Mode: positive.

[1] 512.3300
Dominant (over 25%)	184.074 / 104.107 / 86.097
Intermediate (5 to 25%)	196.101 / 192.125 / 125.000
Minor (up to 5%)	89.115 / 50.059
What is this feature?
Fragments with one fitting formula: 104.107 C5H14NO+, 86.097 C5H12N+. tR 341 s.

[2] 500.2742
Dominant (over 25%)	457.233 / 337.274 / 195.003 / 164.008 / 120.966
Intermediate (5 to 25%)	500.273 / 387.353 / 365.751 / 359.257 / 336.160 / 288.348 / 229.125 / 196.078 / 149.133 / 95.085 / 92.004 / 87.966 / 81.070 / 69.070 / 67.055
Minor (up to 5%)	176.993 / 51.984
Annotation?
Probably LPE 18:2, C23H44NO7P, as [M+Na]+. A better scan would help confirm this. tR 348 s.
Peak assignments: m/z 500.273 C23H44NNaO7P+ (precursor); m/z 457.233 C21H39NaO7P+ (C2H5N lost); m/z 359.257 C21H36NaO3+; m/z 337.274 C21H37O3+; m/z 195.003 C3H9NaO6P+; m/z 176.993 C3H7NaO5P+; m/z 164.008 C2H8NNaO4P+; m/z 149.133 C11H17+; m/z 95.085 C7H11+; m/z 81.070 C6H9+; m/z 69.070 C5H9+; m/z 67.055 C5H7+

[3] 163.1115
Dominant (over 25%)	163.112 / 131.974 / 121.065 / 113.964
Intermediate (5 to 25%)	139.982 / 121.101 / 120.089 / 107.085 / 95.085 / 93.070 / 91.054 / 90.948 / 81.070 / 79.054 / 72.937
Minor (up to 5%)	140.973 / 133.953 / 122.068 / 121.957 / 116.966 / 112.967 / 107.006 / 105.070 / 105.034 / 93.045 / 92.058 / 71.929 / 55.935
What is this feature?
Best ion formula, uncertain: C11H15O+. tR 349 s.

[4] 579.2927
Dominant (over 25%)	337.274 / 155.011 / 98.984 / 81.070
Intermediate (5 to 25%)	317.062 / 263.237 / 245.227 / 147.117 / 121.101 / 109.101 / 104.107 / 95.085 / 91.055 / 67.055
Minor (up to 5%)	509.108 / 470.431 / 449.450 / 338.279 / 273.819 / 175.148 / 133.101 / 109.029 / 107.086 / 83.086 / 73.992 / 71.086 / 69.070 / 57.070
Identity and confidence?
Best ion formula, uncertain: C27H48O11P+. Class: Glycerophospholipids. tR 349 s.
Peak assignments: m/z 337.274 C21H37O3+; m/z 317.062 C9H18O10P+; m/z 263.237 C18H31O+; m/z 245.227 C18H29+; m/z 175.148 C13H19+; m/z 155.011 C3H8O5P+; m/z 147.117 C11H15+; m/z 121.101 C9H13+; m/z 109.101 C8H13+; m/z 107.086 C8H11+; m/z 98.984 H4O4P+; m/z 95.085 C7H11+; m/z 91.055 C7H7+; m/z 81.070 C6H9+; m/z 67.055 C5H7+

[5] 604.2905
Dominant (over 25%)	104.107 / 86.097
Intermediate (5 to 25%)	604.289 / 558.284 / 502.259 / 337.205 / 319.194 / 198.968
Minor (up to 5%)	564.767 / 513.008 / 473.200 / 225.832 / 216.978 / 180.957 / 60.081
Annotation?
Precursor loses CH2O2 to 558.284. Fragments with one fitting formula: 104.107 C5H14NO+, 86.097 C5H12N+. tR 352 s.

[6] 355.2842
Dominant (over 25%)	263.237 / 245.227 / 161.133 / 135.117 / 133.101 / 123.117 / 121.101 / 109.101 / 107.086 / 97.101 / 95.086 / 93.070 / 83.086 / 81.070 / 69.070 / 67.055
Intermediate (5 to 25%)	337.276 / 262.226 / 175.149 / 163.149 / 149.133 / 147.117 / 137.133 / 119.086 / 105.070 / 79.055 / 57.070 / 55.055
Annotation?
Ion C21H39O4+, likely [M+H]+ of C21H38O4; structure open. tR 353 s.
Peak assignments: m/z 263.237 C18H31O+ (C3H8O3 lost); m/z 245.227 C18H29+; m/z 175.149 C13H19+; m/z 163.149 C12H19+; m/z 161.133 C12H17+; m/z 149.133 C11H17+; m/z 147.117 C11H15+; m/z 137.133 C10H17+; m/z 135.117 C10H15+; m/z 133.101 C10H13+; m/z 123.117 C9H15+; m/z 121.101 C9H13+; m/z 119.086 C9H11+; m/z 109.101 C8H13+; m/z 107.086 C8H11+; m/z 105.070 C8H9+; m/z 97.101 C7H13+; m/z 95.086 C7H11+; m/z 93.070 C7H9+; m/z 83.086 C6H11+; m/z 81.070 C6H9+; m/z 79.055 C6H7+; m/z 69.070 C5H9+; m/z 67.055 C5H7+; m/z 57.070 C4H9+; m/z 55.055 C4H7+

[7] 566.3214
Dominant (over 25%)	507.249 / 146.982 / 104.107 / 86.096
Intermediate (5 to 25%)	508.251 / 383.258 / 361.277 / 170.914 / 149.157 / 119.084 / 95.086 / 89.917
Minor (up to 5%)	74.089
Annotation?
Ion C28H50NNaO7P+, likely [M+Na]+ of C28H50NO7P; structure open. Class: Glycerophospholipids. tR 353 s.
Peak assignments: m/z 507.249 C25H41NaO7P+ (C3H9N lost); m/z 146.982 C2H5NaO4P+; m/z 104.107 C5H14NO+; m/z 95.086 C7H11+; m/z 86.096 C5H12N+

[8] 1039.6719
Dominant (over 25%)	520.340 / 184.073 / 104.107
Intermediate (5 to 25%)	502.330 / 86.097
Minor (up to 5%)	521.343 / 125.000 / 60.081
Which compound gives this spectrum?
Best ion formula, uncertain: C52H101N2O14P2+. Class: Glycerophospholipids. tR 357 s.
Peak assignments: m/z 502.330 C26H49NO6P+; m/z 184.073 C5H15NO4P+; m/z 125.000 C2H6O4P+; m/z 104.107 C5H14NO+; m/z 86.097 C5H12N+; m/z 60.081 C3H10N+

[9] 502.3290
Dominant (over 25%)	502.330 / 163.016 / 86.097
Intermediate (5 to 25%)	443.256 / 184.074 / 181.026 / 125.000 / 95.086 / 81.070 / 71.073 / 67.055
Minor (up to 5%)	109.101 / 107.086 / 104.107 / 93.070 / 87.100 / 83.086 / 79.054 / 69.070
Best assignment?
Ion C26H49NO6P+, likely [M+H]+ of C26H48NO6P; structure open. Class: Glycerophospholipids. tR 357 s.
Peak assignments: m/z 502.330 C26H49NO6P+ (precursor); m/z 443.256 C23H40O6P+ (C3H9N lost); m/z 184.074 C5H15NO4P+; m/z 181.026 C5H10O5P+; m/z 163.016 C5H8O4P+; m/z 125.000 C2H6O4P+; m/z 95.086 C7H11+; m/z 86.097 C5H12N+; m/z 81.070 C6H9+; m/z 69.070 C5H9+; m/z 67.055 C5H7+

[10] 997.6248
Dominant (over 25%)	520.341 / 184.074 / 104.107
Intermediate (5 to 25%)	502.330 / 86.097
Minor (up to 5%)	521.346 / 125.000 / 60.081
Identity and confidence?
Fragments with one fitting formula: 104.107 C5H14NO+, 86.097 C5H12N+. tR 357 s.

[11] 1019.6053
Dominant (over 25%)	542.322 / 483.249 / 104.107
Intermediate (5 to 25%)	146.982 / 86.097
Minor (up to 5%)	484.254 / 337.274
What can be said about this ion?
Fragments with one fitting formula: 104.107 C5H14NO+, 86.097 C5H12N+. tR 358 s.

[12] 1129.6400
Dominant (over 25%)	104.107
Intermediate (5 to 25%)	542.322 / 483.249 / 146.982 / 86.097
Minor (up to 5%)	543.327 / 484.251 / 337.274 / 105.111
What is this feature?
Fragments with one fitting formula: 104.107 C5H14NO+, 86.097 C5H12N+. tR 358 s.

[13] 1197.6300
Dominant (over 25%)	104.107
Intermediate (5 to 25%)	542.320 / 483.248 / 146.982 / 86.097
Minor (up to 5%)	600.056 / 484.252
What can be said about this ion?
Fragments with one fitting formula: 104.107 C5H14NO+, 86.097 C5H12N+. tR 359 s.

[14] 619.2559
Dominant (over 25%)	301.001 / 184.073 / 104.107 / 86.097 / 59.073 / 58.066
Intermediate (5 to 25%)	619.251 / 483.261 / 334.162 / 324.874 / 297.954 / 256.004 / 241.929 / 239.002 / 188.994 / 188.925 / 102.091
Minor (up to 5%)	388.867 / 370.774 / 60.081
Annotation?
Fragments with one fitting formula: 104.107 C5H14NO+, 86.097 C5H12N+, 58.066 C3H8N+. tR 360 s.

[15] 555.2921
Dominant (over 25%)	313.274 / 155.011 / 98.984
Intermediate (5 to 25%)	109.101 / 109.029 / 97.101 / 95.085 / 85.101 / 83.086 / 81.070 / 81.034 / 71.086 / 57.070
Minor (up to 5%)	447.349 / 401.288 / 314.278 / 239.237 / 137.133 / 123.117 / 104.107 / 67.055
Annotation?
Probably LPI 16:0, C25H49O12P, as [M+H-H2O]+. tR 362 s.
Peak assignments: m/z 313.274 C19H37O3+; m/z 155.011 C3H8O5P+; m/z 109.101 C8H13+; m/z 109.029 C6H5O2+; m/z 98.984 H4O4P+; m/z 97.101 C7H13+; m/z 95.085 C7H11+; m/z 85.101 C6H13+; m/z 83.086 C6H11+; m/z 81.070 C6H9+; m/z 81.034 C5H5O+; m/z 71.086 C5H11+; m/z 57.070 C4H9+

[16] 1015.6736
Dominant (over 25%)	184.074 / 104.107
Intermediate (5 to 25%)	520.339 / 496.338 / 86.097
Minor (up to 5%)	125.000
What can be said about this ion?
A weak lead: LPC 17:1 or its isomer PC O-17:1, C25H50NO7P, [2M+H]+. Another ion of the same compound would help confirm this. tR 363 s.
Peak assignments: m/z 184.074 C5H15NO4P+; m/z 104.107 C5H14NO+; m/z 86.097 C5H12N+

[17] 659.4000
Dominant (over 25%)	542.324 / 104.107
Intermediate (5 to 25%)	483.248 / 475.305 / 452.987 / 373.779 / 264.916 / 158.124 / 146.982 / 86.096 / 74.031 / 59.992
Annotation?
Fragments with one fitting formula: 104.107 C5H14NO+, 86.096 C5H12N+. tR 363 s.

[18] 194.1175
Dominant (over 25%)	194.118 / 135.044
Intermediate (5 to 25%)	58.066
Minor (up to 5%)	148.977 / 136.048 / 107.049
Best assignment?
[M]+ of C11H16NO2; best candidate, uncertain: (4-carboxyphenyl)methyl-trimethylazanium, C[N+](C)(C)Cc1ccc(C(=O)O)cc1. tR 364 s.
Peak assignments: m/z 194.118 C11H16NO2+ (precursor); m/z 135.044 C8H7O2+ (C3H9N lost); m/z 107.049 C7H7O+ (C4H9NO lost); m/z 58.066 C3H8N+
Ranked candidates for C11H16NO2 [M]+: 0.58 (4-carboxyphenyl)methyl-trimethylazanium, C[N+](C)(C)Cc1ccc(C(=O)O)cc1; 0.06 (3-carboxyphenyl)methyl-trimethylazanium, C[N+](C)(C)Cc1cccc(C(=O)O)c1; 0.36 something else

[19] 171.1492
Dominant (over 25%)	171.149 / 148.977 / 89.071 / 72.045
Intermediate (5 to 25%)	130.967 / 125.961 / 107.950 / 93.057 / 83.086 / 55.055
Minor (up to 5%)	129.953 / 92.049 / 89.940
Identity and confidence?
[M+H]+ of C9H18N2O; best candidate, uncertain: 3-Cyclohexyl-1,1-dimethylurea, CN(C)C(=O)NC1CCCCC1. tR 366 s.
Peak assignments: m/z 171.149 C9H19N2O+ (precursor); m/z 89.071 C3H9N2O+ (C6H10 lost); m/z 83.086 C6H11+ (C3H8N2O lost); m/z 72.045 C3H6NO+ (C6H13N lost); m/z 55.055 C4H7+
Ranked candidates for C9H18N2O [M+H]+: 0.57 3-Cyclohexyl-1,1-dimethylurea, CN(C)C(=O)NC1CCCCC1; 0.43 something else

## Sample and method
Source: Mus musculus
Mass spectrometer: Q Exactive
Study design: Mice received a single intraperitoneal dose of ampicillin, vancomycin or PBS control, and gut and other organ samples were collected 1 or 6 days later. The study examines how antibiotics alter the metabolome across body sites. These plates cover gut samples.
Sample metadata: material: stomach; extract: methanol-water (1:1); method: reverse phase C18, positive ESI, Q Exactive
Dataset: ABX 3D Mouse Plates 1-16
Tags: 3DMouse
